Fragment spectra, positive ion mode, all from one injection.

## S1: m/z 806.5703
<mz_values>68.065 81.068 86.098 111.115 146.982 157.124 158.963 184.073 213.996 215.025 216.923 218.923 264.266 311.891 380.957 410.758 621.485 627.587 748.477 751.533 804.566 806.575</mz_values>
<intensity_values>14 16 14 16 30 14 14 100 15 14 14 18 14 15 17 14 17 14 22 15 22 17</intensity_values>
Likely the lipid PC 38:6 (C46H80NO8P, [M+H]+). Much of the strong signal is not assigned to this ion. RT = 640 s

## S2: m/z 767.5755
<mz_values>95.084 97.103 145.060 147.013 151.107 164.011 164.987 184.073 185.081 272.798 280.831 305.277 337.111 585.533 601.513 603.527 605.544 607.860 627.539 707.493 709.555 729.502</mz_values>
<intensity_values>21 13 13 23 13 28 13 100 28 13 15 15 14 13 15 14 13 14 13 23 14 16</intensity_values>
Small ions: 151.107 C5H15N2O3+, 145.060 C5H9N2O3+. RT = 622 s

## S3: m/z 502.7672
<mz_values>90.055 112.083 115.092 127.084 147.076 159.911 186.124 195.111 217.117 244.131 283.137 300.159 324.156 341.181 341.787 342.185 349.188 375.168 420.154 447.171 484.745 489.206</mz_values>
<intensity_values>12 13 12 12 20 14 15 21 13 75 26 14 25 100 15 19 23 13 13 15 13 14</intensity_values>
Small ions: 147.076 C5H11N2O3+, 90.055 C3H8NO2+. RT = 155 s

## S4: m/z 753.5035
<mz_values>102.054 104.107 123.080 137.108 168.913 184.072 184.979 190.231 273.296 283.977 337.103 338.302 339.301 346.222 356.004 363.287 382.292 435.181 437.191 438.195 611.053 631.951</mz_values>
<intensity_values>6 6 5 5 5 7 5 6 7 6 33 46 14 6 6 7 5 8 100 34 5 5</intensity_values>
Small ions: 137.108 C8H13N2+, 104.107 C5H14NO+, 102.054 C4H8NO2+. RT = 385 s

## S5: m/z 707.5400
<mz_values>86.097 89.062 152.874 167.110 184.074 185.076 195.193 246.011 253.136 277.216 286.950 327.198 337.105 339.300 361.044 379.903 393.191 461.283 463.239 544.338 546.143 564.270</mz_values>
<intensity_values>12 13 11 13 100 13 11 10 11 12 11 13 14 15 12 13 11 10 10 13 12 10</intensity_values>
Tentative composition C38H77NO8P+. What was isolated is the M+1 isotope of that ion. RT = 409 s

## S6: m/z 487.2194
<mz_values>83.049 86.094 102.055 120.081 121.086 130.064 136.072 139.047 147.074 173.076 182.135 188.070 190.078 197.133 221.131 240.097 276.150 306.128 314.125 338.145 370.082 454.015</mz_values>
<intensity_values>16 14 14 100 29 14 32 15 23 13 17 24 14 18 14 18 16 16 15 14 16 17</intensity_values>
Small ions: 120.081 C8H10N+, 102.055 C4H8NO2+. Often a marker: 120.081 (phenylalanine immonium); isomers are possible. RT = 222 s

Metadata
Organism: Homo sapiens
Instrument: maXis
Material: sputum
Method: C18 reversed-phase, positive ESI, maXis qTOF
Title: Cross Sectional CF Sputum Samples
Accession: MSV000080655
